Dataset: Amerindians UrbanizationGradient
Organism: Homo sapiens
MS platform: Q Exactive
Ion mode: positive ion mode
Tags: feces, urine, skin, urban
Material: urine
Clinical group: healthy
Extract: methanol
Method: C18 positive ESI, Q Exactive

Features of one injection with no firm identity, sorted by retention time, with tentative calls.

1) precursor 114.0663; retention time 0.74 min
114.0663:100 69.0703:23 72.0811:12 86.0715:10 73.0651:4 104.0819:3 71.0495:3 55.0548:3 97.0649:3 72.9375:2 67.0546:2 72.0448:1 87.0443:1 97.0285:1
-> Ion formula probably C4H8N3O+. A better scan would help confirm this.

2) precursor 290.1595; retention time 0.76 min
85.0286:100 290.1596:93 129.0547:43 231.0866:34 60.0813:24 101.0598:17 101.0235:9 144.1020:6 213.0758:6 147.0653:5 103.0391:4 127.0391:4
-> A weak lead: CAR 6:1;O2, C13H23NO6, [M+H]+. (p = 0.74).
Assigned peaks: m/z 60.0813 C3H10N+ | m/z 85.0286 C4H5O2+ | m/z 101.0235 C4H5O3+ | m/z 101.0598 C5H9O2+ | m/z 103.0391 C4H7O3+ | m/z 127.0391 C6H7O3+ | m/z 129.0547 C6H9O3+ | m/z 144.1020 C7H14NO2+ | m/z 147.0653 C6H11O4+ | m/z 213.0758 C10H13O5+ (C3H11NO lost) | m/z 231.0866 C10H15O6+ (C3H9N lost) | m/z 290.1596 precursor

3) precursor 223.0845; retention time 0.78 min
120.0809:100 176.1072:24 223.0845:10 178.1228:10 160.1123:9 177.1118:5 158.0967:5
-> Ion formula probably C12H12N2NaO+. Another ion of the same compound would help confirm this. (p = 0.56).
Assigned peaks: m/z 120.0809 C8H10N+ | m/z 158.0967 C11H12N+ (CNNaO lost) | m/z 223.0845 precursor

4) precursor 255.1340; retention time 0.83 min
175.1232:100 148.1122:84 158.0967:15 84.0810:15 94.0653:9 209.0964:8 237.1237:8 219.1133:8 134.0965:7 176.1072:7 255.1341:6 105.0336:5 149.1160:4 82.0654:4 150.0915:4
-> [M+H]+ of C12H18N2O4; best candidate, uncertain: pyrraline, NC(CCCCn1c(C=O)ccc1CO)C(=O)O. Class: Carboxylic acids and derivatives. (p = 0.69).
Assigned peaks: m/z 82.0654 C5H8N+ | m/z 84.0810 C5H10N+ | m/z 94.0653 C6H8N+ | m/z 105.0336 C7H5O+ | m/z 134.0965 C9H12N+ | m/z 148.1122 C10H14N+ | m/z 150.0915 C9H12NO+ | m/z 158.0967 C11H12N+ (CH7NO4 lost) | m/z 175.1232 C11H15N2+ (CH4O4 lost) | m/z 176.1072 C11H14NO+ (CH5NO3 lost) | m/z 219.1133 C12H15N2O2+ (2 H2O lost) | m/z 237.1237 C12H17N2O3+ (H2O lost) | m/z 255.1341 precursor
Structure candidates for C12H18N2O4 [M+H]+, most likely first: 0.69 pyrraline, NC(CCCCn1c(C=O)ccc1CO)C(=O)O | 0.04 NC(CCCCc1cc(CO)[nH]c1C=O)C(=O)O | 0.27 not listed

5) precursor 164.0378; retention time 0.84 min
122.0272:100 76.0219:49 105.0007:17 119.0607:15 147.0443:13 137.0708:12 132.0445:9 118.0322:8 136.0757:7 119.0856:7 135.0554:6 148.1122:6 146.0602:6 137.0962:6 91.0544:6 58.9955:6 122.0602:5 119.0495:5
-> [M+H]+ of C5H9NO3S; a weak lead is N-acetyl-l-cysteine, CC(=O)NC(CS)C(=O)O or something close to it. Class: Carboxylic acids and derivatives. (p = 0.68).
Assigned peaks: m/z 58.9955 C2H3S+ | m/z 76.0219 C2H6NS+ (C3H4O3 lost) | m/z 105.0007 C3H5O2S+ (C2H5NO lost) | m/z 118.0322 C4H8NOS+ (CH2O2 lost) | m/z 122.0272 C3H8NO2S+ (C2H2O lost)
Structure candidates for C5H9NO3S [M+H]+, most likely first: 0.41 N-acetyl-l-cysteine, CC(=O)NC(CS)C(=O)O | 0.59 not listed

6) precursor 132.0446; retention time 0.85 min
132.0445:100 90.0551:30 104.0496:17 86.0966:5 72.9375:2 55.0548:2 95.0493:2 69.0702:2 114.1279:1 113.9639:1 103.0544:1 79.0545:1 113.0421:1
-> Ion formula C8H6NO+; adduct and structure open. Another ion of the same compound would help confirm this.

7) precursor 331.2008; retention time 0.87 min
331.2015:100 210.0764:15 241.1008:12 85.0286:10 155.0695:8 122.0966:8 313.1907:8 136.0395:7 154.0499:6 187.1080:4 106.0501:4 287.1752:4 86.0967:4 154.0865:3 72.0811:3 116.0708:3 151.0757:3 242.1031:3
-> Losses from the precursor: H2O to 313.1907. By mass alone: 122.0966 C8H12N+, 116.0708 C5H10NO2+, 106.0501 C3H8NO3+, 86.0967 C5H12N+, 85.0286 C4H5O2+, 72.0811 C4H10N+.

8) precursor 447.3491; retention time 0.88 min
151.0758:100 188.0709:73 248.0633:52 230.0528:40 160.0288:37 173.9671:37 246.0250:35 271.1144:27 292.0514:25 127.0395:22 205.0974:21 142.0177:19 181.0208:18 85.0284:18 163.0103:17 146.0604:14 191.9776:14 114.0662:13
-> By mass alone: 127.0395 C6H7O3+, 114.0662 C4H8N3O+, 85.0284 C4H5O2+.

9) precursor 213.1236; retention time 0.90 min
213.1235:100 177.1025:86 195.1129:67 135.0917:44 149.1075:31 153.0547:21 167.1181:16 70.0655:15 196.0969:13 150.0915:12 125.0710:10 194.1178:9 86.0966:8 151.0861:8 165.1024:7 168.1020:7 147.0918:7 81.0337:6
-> Ion C10H17N2O3+, likely [M+H]+ of C10H16N2O3; structure open. A better scan would help confirm this. (p = 0.77).
Assigned peaks: m/z 70.0655 C4H8N+ | m/z 81.0337 C5H5O+ | m/z 86.0966 C5H12N+ | m/z 125.0710 C6H9N2O+ (C4H8O2 lost) | m/z 135.0917 C8H11N2+ (C2H6O3 lost) | m/z 147.0918 C9H11N2+ (CH6O3 lost) | m/z 149.1075 C9H13N2+ (CH2O2 + H2O lost) | m/z 150.0915 C9H12NO+ (CH5NO2 lost) | m/z 151.0861 C8H11N2O+ (C2H6O2 lost) | m/z 153.0547 C8H9O3+ (C2H8N2 lost) | m/z 165.1024 C9H13N2O+ (CH4O2 lost) | m/z 167.1181 C9H15N2O+ (CH2O2 lost) | m/z 168.1020 C9H14NO2+ (CH3NO lost) | m/z 177.1025 C10H13N2O+ (2 H2O lost) | m/z 195.1129 C10H15N2O2+ (H2O lost) | m/z 196.0969 C10H14NO3+ (NH3 lost) | m/z 213.1235 precursor

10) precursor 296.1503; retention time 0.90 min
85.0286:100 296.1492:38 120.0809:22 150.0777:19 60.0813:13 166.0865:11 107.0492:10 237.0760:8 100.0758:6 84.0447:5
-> Ion C15H22NO5+, likely [M+H]+ of C15H21NO5; structure open. (p = 0.83).
Assigned peaks: m/z 60.0813 C3H10N+ | m/z 84.0447 C4H6NO+ | m/z 85.0286 C4H5O2+ | m/z 100.0758 C5H10NO+ | m/z 107.0492 C7H7O+ | m/z 120.0809 C8H10N+ | m/z 166.0865 C9H12NO2+ | m/z 237.0760 C12H13O5+ (C3H9N lost) | m/z 296.1492 precursor
Structure candidates for C15H21NO5 [M+H]+, most likely first: 0.26 4-hydroxyphenylacetoylcarnitine, C[N+](C)(C)CC(CC(=O)[O-])OC(=O)Cc1ccc(O)cc1 | 0.74 not listed

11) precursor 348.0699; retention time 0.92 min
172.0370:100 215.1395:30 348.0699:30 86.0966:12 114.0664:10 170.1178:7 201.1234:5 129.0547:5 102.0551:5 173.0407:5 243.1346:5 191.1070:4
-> Ion C14H15NNaO8+, likely [M+Na]+ of C14H15NO8; structure open. A better scan would help confirm this. (p = 0.75).
Assigned peaks: m/z 102.0551 C4H8NO2+ | m/z 129.0547 C6H9O3+ | m/z 172.0370 C8H7NNaO2+ | m/z 191.1070 C12H15O2+ | m/z 348.0699 precursor
Structure candidates for C14H15NO8 [M+Na]+, most likely first: 0.06 Dihyroxy-1H-indole glucuronide I, O=C(O)C1OC(Oc2cc3[nH]ccc3cc2O)C(O)C(O)C1O | 0.04 O=C1Nc2ccccc2C1OC1OC(C(=O)O)C(O)C(O)C1O (in silico) | 0.90 not listed

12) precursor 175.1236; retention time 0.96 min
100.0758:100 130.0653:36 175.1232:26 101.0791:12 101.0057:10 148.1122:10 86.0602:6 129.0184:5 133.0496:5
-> Ion formula C11H15N2+; adduct and structure open. A better scan would help confirm this. Much of the strong signal is not assigned to this ion.

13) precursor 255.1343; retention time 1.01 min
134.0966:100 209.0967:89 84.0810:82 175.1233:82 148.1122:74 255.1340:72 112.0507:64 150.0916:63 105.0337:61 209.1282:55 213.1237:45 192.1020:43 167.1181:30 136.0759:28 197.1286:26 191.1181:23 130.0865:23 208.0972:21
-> Ion C12H19N2O4+, likely [M+H]+ of C12H18N2O4; structure open. (p = 0.84).
Assigned peaks: m/z 84.0810 C5H10N+ | m/z 105.0337 C7H5O+ | m/z 130.0865 C6H12NO2+ | m/z 134.0966 C9H12N+ | m/z 136.0759 C8H10NO+ | m/z 148.1122 C10H14N+ | m/z 150.0916 C9H12NO+ | m/z 167.1181 C9H15N2O+ (C3H4O3 lost) | m/z 175.1233 C11H15N2+ (CH4O4 lost) | m/z 191.1181 C11H15N2O+ (CH2O2 + H2O lost) | m/z 192.1020 C11H14NO2+ (CH5NO2 lost) | m/z 197.1286 C10H17N2O2+ (C2H2O2 lost) | m/z 208.0972 C11H14NO3+ (CH5NO lost) | m/z 209.1282 C11H17N2O2+ (CH2O2 lost) | m/z 213.1237 C10H17N2O3+ (C2H2O lost) | m/z 255.1340 precursor
Structure candidates for C12H18N2O4 [M+H]+, most likely first: 0.24 pyrraline, NC(CCCCn1c(C=O)ccc1CO)C(=O)O | 0.76 not listed

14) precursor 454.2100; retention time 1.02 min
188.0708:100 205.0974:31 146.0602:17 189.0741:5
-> Unassigned.

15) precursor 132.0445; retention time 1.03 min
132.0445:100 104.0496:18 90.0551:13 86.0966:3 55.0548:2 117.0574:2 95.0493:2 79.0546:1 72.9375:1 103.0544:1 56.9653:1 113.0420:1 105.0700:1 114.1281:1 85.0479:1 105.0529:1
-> Ion formula C8H6NO+; adduct and structure open. Another ion of the same compound would help confirm this.
